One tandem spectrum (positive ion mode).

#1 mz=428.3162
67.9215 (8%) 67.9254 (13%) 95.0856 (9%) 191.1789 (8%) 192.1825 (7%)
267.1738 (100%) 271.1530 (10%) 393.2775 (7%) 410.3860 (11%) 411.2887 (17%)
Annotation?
Tentative composition C27H42NO3+. tR 17.6 min.

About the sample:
Sample origin: Solanum capsicoides
Mass spectrometer: Q Exactive Plus
Preparation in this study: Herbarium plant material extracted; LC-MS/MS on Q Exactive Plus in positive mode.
Sample metadata: method: positive mode, Q Exactive Plus; material: herbarium plant specimen
Study: RFA Herbarium Solanum samples 2018
